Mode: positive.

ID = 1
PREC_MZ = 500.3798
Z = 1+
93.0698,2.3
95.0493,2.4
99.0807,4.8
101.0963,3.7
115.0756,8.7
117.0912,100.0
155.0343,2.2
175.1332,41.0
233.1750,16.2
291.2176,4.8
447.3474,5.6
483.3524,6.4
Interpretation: [M+NH4]+ of C24H50O9, probably PPG (8), CC(O)COC(C)COC(C)COC(C)COC(C)COC(C)COC(C)COC(C)CO. Class: Organooxygen compounds. It comes off at 460 s.
Candidates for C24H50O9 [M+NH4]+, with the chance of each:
PPG (8), CC(O)COC(C)COC(C)COC(C)COC(C)COC(C)COC(C)COC(C)CO (0.76)
OCCCOCCCOCCCOCCCOCCCOCCCOCCCOCCCO (0.05)
CC(O)COC(C)COC(C)COC(C)COCC(C)OCC(C)OCC(C)OCC(C)O (0.04)
other (0.15)
Annotated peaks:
483.3524 C24H51O9+ loss of NH3
233.1750 C12H25O4+
175.1332 C9H19O3+
117.0912 C6H13O2+
115.0756 C6H11O2+
99.0807 C6H11O+

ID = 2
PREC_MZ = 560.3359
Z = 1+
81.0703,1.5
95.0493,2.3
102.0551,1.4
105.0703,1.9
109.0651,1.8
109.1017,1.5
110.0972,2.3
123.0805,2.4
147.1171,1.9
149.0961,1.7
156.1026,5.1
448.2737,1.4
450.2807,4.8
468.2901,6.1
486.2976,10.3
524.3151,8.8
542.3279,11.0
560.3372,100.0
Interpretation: Neutral losses: 2 H2O to 524.3151. Low-mass fragments fit 156.1026 C8H14NO2+, 147.1171 C11H15+, 123.0805 C8H11O+, 110.0972 C7H12N+, 109.1017 C8H13+, 109.0651 C7H9O+, 105.0703 C8H9+, 102.0551 C4H8NO2+, 95.0493 C6H7O+, 81.0703 C6H9+. It comes off at 465 s.

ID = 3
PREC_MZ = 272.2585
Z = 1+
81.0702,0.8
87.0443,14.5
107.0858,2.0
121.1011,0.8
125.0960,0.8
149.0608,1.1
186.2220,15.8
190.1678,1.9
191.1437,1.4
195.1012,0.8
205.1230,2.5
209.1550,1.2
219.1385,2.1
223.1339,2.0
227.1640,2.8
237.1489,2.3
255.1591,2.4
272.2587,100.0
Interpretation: The ion is C16H34NO2+. A better scan would help confirm this. It comes off at 469 s.
Candidates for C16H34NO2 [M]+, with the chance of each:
3-carboxypropyl-decyl-dimethylazanium, CCCCCCCCCC[N+](C)(C)CCCC(=O)O (0.32)
2-acetyloxyethyl-decyl-dimethylazanium, CCCCCCCCCC[N+](C)(C)CCOC(C)=O (0.03)
other (0.65)
Annotated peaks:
272.2587 precursor
186.2220 C12H28N+ loss of C4H6O2
125.0960 C8H13O+ loss of C8H21NO
121.1011 C9H13+ loss of C7H21NO2
107.0858 C8H11+ loss of C8H23NO2
87.0443 C4H7O2+ loss of C12H27N
81.0702 C6H9+ loss of C10H25NO2

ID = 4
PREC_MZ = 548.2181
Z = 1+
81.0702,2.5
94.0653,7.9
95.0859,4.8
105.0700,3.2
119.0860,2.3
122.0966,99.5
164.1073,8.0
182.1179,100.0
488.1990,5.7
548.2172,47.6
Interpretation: Ranked ion formulas (unconfirmed): C20H38NO16+ 0.65; C24H40NO9P2+ 0.26. Under C20H38NO16+: main product ions: 488.1990 C18H34NO14+, 182.1179 C10H16NO2+, 164.1073 C10H14NO+, 122.0966 C8H12N+, 95.0859 C7H11+, 94.0653 C6H8N+. It comes off at 470 s.

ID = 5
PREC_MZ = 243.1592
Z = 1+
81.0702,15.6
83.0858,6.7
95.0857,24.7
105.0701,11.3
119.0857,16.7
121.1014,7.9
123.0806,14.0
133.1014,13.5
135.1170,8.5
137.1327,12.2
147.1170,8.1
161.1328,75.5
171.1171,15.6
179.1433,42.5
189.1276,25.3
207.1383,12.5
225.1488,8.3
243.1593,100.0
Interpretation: Ion C13H23O4+, likely [M+H]+ of C13H22O4; structure open. Class: Fatty Acyls. It comes off at 471 s.
Annotated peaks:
243.1593 precursor
225.1488 C13H21O3+ loss of H2O
207.1383 C13H19O2+ loss of 2 H2O
189.1276 C13H17O+ loss of 3 H2O
179.1433 C12H19O+ loss of CH2O2 + H2O
171.1171 C13H15+ loss of H8O4
161.1328 C12H17+ loss of CH6O4
147.1170 C11H15+ loss of C2H8O4
137.1327 C10H17+ loss of C3H6O4
135.1170 C10H15+ loss of C3H8O4
133.1014 C10H13+ loss of C3H10O4
123.0806 C8H11O+ loss of C5H12O3
121.1014 C9H13+ loss of C4H10O4
119.0857 C9H11+ loss of C4H12O4
105.0701 C8H9+ loss of C5H14O4
95.0857 C7H11+ loss of C6H12O4
83.0858 C6H11+ loss of C7H12O4
81.0702 C6H9+ loss of C7H14O4

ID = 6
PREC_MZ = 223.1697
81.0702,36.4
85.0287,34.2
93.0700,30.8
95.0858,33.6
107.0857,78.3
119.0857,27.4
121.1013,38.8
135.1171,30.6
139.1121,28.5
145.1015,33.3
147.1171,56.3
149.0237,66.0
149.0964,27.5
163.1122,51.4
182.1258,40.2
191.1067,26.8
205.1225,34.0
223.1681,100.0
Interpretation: Low-mass fragments fit 163.1122 C11H15O+, 149.0964 C10H13O+, 147.1171 C11H15+, 139.1121 C9H15O+, 135.1171 C10H15+, 121.1013 C9H13+, 119.0857 C9H11+, 107.0857 C8H11+, 95.0858 C7H11+, 93.0700 C7H9+, 85.0287 C4H5O2+, 81.0702 C6H9+. It comes off at 472 s.

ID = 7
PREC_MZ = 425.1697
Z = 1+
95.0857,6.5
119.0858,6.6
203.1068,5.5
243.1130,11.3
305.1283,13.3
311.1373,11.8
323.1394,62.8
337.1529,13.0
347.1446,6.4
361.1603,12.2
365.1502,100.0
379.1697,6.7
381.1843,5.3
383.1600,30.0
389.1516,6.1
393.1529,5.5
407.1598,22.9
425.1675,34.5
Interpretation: Ion C23H25N2O6+, likely [M+H]+ of C23H24N2O6; structure open. It comes off at 472 s.
Annotated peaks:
425.1675 precursor
407.1598 C23H23N2O5+ loss of H2O
389.1516 C23H21N2O4+ loss of 2 H2O
383.1600 C21H23N2O5+ loss of C2H2O
365.1502 C21H21N2O4+ loss of C2H4O2
323.1394 C19H19N2O3+ loss of C4H6O3
311.1373 C15H21NO6+•
305.1283 C19H17N2O2+ loss of C4H8O4
243.1130 C14H15N2O2+ loss of C9H10O4
203.1068 C13H15O2+
119.0858 C9H11+
95.0857 C7H11+

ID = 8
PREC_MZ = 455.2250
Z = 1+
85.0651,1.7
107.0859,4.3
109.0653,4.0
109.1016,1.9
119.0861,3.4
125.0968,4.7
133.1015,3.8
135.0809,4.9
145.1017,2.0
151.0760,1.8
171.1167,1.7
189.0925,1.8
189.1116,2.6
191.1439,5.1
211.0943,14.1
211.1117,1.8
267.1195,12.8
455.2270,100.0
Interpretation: Tentative composition C21H36NaO9+. It comes off at 475 s.
Annotated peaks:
455.2270 precursor
211.1117 C15H15O+
211.0943 C9H16NaO4+
191.1439 C13H19O+
189.1116 C9H17O4+
171.1167 C13H15+
151.0760 C9H11O2+
145.1017 C11H13+
135.0809 C9H11O+
133.1015 C10H13+
125.0968 C8H13O+
119.0861 C9H11+
109.1016 C8H13+
109.0653 C7H9O+
107.0859 C8H11+
85.0651 C5H9O+

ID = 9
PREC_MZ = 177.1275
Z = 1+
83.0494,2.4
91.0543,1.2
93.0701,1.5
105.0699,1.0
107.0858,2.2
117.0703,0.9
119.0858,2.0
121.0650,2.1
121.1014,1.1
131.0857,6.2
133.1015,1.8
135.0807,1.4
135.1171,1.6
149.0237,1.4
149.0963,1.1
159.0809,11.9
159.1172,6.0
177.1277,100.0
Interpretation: The ion is C12H17O+. It comes off at 476 s.
Annotated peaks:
177.1277 precursor
159.1172 C12H15+ loss of H2O
149.0963 C10H13O+ loss of C2H4
135.1171 C10H15+ loss of C2H2O
135.0807 C9H11O+ loss of C3H6
133.1015 C10H13+ loss of C2H4O
131.0857 C10H11+ loss of C2H6O
121.1014 C9H13+ loss of C3H4O
121.0650 C8H9O+ loss of C4H8
119.0858 C9H11+ loss of C3H6O
117.0703 C9H9+ loss of C3H8O
107.0858 C8H11+ loss of C4H6O
105.0699 C8H9+ loss of C4H8O
93.0701 C7H9+ loss of C5H8O
91.0543 C7H7+ loss of C5H10O
83.0494 C5H7O+ loss of C7H10

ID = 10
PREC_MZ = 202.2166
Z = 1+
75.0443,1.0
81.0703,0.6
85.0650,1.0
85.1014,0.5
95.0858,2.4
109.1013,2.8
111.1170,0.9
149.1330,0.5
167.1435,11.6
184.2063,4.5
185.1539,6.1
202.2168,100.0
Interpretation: Ion C12H28NO+, likely [M+H]+ of C12H27NO; structure open. It comes off at 478 s.

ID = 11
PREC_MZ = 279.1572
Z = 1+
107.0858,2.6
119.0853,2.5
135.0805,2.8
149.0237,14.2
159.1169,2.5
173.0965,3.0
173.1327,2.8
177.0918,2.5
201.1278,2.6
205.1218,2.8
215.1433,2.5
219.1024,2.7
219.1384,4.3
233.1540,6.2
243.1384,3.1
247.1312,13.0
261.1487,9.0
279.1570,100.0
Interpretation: Tentative composition C14H24NaO4+. A better scan would help confirm this. It comes off at 478 s.
Annotated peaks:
279.1570 precursor
247.1312 C13H20NaO3+ loss of CH4O
219.1384 C14H19O2+ loss of H5NaO2
205.1218 C13H17O2+ loss of CH7NaO2
201.1278 C14H17O+ loss of H7NaO3
177.0918 C11H13O2+ loss of C3H11NaO2
173.1327 C13H17+ loss of CH7NaO4
173.0965 C12H13O+ loss of C2H11NaO3
159.1169 C12H15+ loss of C2H9NaO4
135.0805 C9H11O+ loss of C5H13NaO3
119.0853 C9H11+ loss of C5H13NaO4
107.0858 C8H11+ loss of C6H13NaO4

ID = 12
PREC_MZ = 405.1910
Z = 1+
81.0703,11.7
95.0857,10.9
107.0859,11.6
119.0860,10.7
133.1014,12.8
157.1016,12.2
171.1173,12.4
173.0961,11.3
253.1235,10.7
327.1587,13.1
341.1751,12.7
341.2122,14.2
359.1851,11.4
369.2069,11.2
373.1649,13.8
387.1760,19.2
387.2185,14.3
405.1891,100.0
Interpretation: The ion is C22H29O7+. It comes off at 479 s.
Annotated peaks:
405.1891 precursor
373.1649 C21H25O6+ loss of CH4O
359.1851 C21H27O5+ loss of CH2O2
341.1751 C21H25O4+ loss of CH2O2 + H2O
327.1587 C20H23O4+ loss of C2H6O3
253.1235 C17H17O2+ loss of C5H12O5
173.0961 C12H13O+
171.1173 C13H15+
157.1016 C12H13+
133.1014 C10H13+
119.0860 C9H11+
107.0859 C8H11+
95.0857 C7H11+
81.0703 C6H9+

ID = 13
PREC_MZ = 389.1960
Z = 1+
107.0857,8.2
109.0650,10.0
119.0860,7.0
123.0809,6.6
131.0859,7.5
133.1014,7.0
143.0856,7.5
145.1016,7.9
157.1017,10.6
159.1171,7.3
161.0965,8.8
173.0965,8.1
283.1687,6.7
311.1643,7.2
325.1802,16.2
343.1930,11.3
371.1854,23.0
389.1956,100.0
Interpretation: Ion C22H29O6+, likely [M+H]+ of C22H28O6; structure open. It comes off at 480 s.
Candidates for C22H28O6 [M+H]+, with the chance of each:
Quassin, COC1=CC(C)C2CC3OC(=O)CC4C(C)=C(OC)C(=O)C(C2(C)C1=O)C34C (0.45)
CCOC1C2(C(C)C)OC2C2OC23C2(C)CCC4=C(COC4=O)C2CC2OC213 (0.05)
CC(C)C1(C)CC2OC23C2(C)CCC4=C(COC4=O)C2CC2OC23C1(O)C=O (0.05)
COC1=CC(C)C2CC3OC(=O)C=C4C(C)C5OCOC5C(C43C)C2(C)C1=O (0.04)
other (0.41)
Annotated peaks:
389.1956 precursor
371.1854 C22H27O5+ loss of H2O
325.1802 C21H25O3+ loss of CH2O2 + H2O
311.1643 C20H23O3+ loss of C2H6O3
283.1687 C19H23O2+ loss of C3H6O4
173.0965 C12H13O+
161.0965 C11H13O+
159.1171 C12H15+
157.1017 C12H13+
145.1016 C11H13+
143.0856 C11H11+
133.1014 C10H13+
131.0859 C10H11+
123.0809 C8H11O+
119.0860 C9H11+
109.0650 C7H9O+
107.0857 C8H11+

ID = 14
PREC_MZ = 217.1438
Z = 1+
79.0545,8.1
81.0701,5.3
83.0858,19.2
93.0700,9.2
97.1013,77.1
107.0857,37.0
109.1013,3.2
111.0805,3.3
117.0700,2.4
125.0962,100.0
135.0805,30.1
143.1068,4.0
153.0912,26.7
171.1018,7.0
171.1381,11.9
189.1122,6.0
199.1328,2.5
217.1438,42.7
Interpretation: [M+H]+ of C11H20O4; a weak lead is azelaic acid monoethyl ester, CCOC(=O)CCCCCCCC(=O)O or something close to it. It comes off at 482 s.
Candidates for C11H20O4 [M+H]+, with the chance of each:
azelaic acid monoethyl ester, CCOC(=O)CCCCCCCC(=O)O (0.46)
Undecanedioic acid, O=C(O)CCCCCCCCCC(=O)O (0.03)
other (0.51)
Annotated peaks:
217.1438 precursor
189.1122 C9H17O4+ loss of C2H4
171.1381 C10H19O2+ loss of CH2O2
171.1018 C9H15O3+ loss of C2H6O
153.0912 C9H13O2+ loss of C2H8O2
143.1068 C8H15O2+ loss of C3H6O2
135.0805 C9H11O+ loss of C2H10O3
125.0962 C8H13O+ loss of C3H8O3
107.0857 C8H11+ loss of C3H10O4
97.1013 C7H13+ loss of C4H8O4
93.0700 C7H9+ loss of C4H12O4
83.0858 C6H11+ loss of C5H10O4
81.0701 C6H9+ loss of C5H12O4
79.0545 C6H7+ loss of C5H14O4

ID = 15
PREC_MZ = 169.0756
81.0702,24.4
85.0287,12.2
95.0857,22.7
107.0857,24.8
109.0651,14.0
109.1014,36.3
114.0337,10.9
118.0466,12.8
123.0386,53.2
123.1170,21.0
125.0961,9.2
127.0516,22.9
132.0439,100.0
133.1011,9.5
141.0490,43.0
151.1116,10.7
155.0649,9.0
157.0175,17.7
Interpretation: Low-mass fragments fit 109.0651 C7H9O+. It comes off at 482 s.

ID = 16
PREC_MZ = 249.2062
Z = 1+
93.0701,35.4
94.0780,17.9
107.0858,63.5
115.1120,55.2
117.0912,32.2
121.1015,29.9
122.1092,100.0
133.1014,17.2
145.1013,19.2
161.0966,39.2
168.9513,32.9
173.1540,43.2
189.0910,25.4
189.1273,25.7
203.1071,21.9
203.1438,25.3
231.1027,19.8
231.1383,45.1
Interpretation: Ion C13H29O4+, likely [M+H]+ of C13H28O4; structure open. It comes off at 483 s.
Annotated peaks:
173.1540 C10H21O2+ loss of C3H8O2
133.1014 C10H13+ loss of C3H16O4
121.1015 C9H13+ loss of C4H16O4
117.0912 C6H13O2+ loss of C7H16O2
115.1120 C7H15O+ loss of C6H14O3
107.0858 C8H11+ loss of C5H18O4
93.0701 C7H9+ loss of C6H20O4

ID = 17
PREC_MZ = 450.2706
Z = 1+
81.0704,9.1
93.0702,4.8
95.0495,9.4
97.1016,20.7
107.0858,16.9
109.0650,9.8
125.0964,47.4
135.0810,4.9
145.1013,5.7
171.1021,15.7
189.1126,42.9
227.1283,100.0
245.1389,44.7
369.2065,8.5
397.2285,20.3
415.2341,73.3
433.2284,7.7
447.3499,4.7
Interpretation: Tentative composition C21H40NO9+. It comes off at 484 s.
Annotated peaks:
415.2341 C21H35O8+ loss of H2O + NH3
245.1389 C12H21O5+
227.1283 C12H19O4+
189.1126 C9H17O4+
171.1021 C9H15O3+
145.1013 C11H13+
135.0810 C9H11O+
125.0964 C8H13O+
109.0650 C7H9O+
107.0858 C8H11+
97.1016 C7H13+
95.0495 C6H7O+
93.0702 C7H9+
81.0704 C6H9+

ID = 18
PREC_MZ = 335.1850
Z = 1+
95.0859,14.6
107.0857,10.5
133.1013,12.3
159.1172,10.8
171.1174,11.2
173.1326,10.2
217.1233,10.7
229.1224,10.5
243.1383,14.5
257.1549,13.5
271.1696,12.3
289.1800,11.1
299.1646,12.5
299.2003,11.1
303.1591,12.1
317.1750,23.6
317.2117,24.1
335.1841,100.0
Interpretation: The ion is C19H27O5+. It comes off at 485 s.
Annotated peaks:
335.1841 precursor
317.1750 C19H25O4+ loss of H2O
303.1591 C18H23O4+ loss of CH4O
299.1646 C19H23O3+ loss of 2 H2O
289.1800 C18H25O3+ loss of CH2O2
271.1696 C18H23O2+ loss of CH2O2 + H2O
257.1549 C17H21O2+ loss of C2H6O3
243.1383 C16H19O2+ loss of C3H8O3
229.1224 C15H17O2+ loss of C4H10O3
217.1233 C14H17O2+ loss of C5H10O3
173.1326 C13H17+ loss of C6H10O5
171.1174 C13H15+ loss of C6H12O5
159.1172 C12H15+ loss of C7H12O5
133.1013 C10H13+
107.0857 C8H11+
95.0859 C7H11+

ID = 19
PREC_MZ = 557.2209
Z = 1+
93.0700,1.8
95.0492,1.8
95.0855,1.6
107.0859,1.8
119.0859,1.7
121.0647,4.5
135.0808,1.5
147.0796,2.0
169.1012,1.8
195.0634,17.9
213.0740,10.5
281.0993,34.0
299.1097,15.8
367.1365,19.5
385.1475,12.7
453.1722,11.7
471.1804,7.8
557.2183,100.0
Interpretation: [M+Na]+ of C24H38O13, probably CC(O)CC(=O)OC(C)CC(=O)OC(C)CC(=O)OC(C)CC(=O)OC(C)CC(=O)OC(C)CC(=O)O. It comes off at 488 s.
Candidates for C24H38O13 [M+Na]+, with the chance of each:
CC(O)CC(=O)OC(C)CC(=O)OC(C)CC(=O)OC(C)CC(=O)OC(C)CC(=O)OC(C)CC(=O)O (0.78)
other (0.22)
Annotated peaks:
557.2183 precursor
453.1722 C20H30NaO10+ loss of C4H8O3
385.1475 C16H26NaO9+ loss of C8H12O4
367.1365 C16H24NaO8+ loss of C8H14O5
299.1097 C12H20NaO7+
281.0993 C12H18NaO6+
213.0740 C8H14NaO5+
195.0634 C8H12NaO4+
169.1012 C13H13+
135.0808 C9H11O+
121.0647 C8H9O+
119.0859 C9H11+
107.0859 C8H11+
95.0855 C7H11+
95.0492 C6H7O+
93.0700 C7H9+

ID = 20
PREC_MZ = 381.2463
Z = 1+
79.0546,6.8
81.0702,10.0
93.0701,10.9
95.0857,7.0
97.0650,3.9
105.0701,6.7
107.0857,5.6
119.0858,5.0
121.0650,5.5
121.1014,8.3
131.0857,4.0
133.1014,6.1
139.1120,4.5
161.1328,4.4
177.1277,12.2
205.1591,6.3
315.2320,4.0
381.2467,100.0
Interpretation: Low-mass fragments fit 161.1328 C12H17+, 139.1120 C9H15O+, 133.1014 C10H13+, 131.0857 C10H11+, 121.1014 C9H13+, 121.0650 C8H9O+, 119.0858 C9H11+, 107.0857 C8H11+, 105.0701 C8H9+, 97.0650 C6H9O+, 95.0857 C7H11+, 93.0701 C7H9+, 81.0702 C6H9+, 79.0546 C6H7+. Ranked ion formulas (unconfirmed): C22H37O3S+ 0.50. It comes off at 490 s.

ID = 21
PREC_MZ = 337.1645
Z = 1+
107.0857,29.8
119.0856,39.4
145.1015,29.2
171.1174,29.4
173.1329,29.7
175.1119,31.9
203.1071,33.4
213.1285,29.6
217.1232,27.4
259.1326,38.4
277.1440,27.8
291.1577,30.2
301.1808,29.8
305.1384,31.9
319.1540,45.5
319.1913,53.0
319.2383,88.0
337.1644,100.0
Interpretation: Ion C18H25O6+, likely [M+H]+ of C18H24O6; structure open. It comes off at 491 s.
Annotated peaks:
337.1644 precursor
319.1540 C18H23O5+ loss of H2O
305.1384 C17H21O5+ loss of CH4O
277.1440 C16H21O4+ loss of C2H4O2
259.1326 C16H19O3+ loss of C2H6O3
217.1232 C14H17O2+ loss of C4H8O4
213.1285 C15H17O+ loss of C3H8O5
203.1071 C13H15O2+ loss of C5H10O4
175.1119 C12H15O+ loss of C6H10O5
173.1329 C13H17+ loss of C5H8O6
171.1174 C13H15+ loss of C5H10O6
145.1015 C11H13+ loss of C7H12O6
119.0856 C9H11+
107.0857 C8H11+

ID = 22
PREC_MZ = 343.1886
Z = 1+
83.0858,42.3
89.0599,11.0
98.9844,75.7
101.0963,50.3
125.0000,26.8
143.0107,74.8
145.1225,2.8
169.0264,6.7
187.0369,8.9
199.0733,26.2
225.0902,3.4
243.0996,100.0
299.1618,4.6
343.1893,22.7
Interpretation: Tentatively bis(2-butoxyethyl) 2-hydroxyethyl phosphate, CCCCOCCOP(=O)(OCCO)OCCOCCCC (C14H31O7P, [M+H]+). Class: Organic phosphoric acids and derivatives. It comes off at 491 s.
Candidates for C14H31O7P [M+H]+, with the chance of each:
bis(2-butoxyethyl) 2-hydroxyethyl phosphate, CCCCOCCOP(=O)(OCCO)OCCOCCCC (0.63)
CCCCOCCOCCOP(=O)(O)OCCOCCCC (in silico) (0.05)
other (0.32)
Annotated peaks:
343.1893 precursor
299.1618 C12H28O6P+ loss of C2H4O
243.0996 C8H20O6P+ loss of C6H12O
199.0733 C6H16O5P+ loss of C8H16O2
187.0369 C4H12O6P+ loss of C10H20O
169.0264 C4H10O5P+ loss of C10H22O2
143.0107 C2H8O5P+
125.0000 C2H6O4P+
101.0963 C6H13O+
98.9844 H4O4P+
89.0599 C4H9O2+
83.0858 C6H11+

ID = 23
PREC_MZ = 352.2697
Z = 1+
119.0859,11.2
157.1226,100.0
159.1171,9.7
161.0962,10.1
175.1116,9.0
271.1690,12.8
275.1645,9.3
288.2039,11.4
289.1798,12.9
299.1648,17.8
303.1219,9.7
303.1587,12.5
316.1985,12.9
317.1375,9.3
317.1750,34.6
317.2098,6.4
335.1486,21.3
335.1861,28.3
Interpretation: Low-mass fragments fit 119.0859 C9H11+. It comes off at 492 s.

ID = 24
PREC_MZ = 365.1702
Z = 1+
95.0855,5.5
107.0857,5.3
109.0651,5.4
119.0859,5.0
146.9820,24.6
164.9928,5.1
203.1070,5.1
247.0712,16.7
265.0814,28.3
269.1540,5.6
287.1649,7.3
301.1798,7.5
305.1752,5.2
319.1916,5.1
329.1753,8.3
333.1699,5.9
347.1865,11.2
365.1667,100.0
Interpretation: Low-mass fragments fit 119.0859 C9H11+, 109.0651 C7H9O+, 107.0857 C8H11+, 95.0855 C7H11+. It comes off at 493 s.

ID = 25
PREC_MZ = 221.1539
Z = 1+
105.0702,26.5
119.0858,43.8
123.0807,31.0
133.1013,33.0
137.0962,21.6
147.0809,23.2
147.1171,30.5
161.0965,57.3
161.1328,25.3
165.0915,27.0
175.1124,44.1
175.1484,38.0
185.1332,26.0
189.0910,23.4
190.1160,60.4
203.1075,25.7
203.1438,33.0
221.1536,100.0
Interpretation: The ion is C14H21O2+. It comes off at 494 s.
Annotated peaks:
221.1536 precursor
203.1438 C14H19O+ loss of H2O
185.1332 C14H17+ loss of 2 H2O
175.1484 C13H19+ loss of CH2O2
175.1124 C12H15O+ loss of C2H6O
165.0915 C10H13O2+ loss of C4H8
161.1328 C12H17+ loss of C2H4O2
161.0965 C11H13O+ loss of C3H8O
147.1171 C11H15+ loss of C3H6O2
147.0809 C10H11O+ loss of C4H10O
137.0962 C9H13O+ loss of C5H8O
133.1013 C10H13+ loss of C4H8O2
123.0807 C8H11O+ loss of C6H10O
119.0858 C9H11+ loss of C5H10O2
105.0702 C8H9+ loss of C6H12O2

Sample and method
Source given for the study: environmental samples
Mass spectrometer: Q-Exactive
Preparation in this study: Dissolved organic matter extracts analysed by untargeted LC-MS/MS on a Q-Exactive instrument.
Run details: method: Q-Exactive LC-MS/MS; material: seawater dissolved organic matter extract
Dataset: DOM Scripps Pier - 02162016
Repository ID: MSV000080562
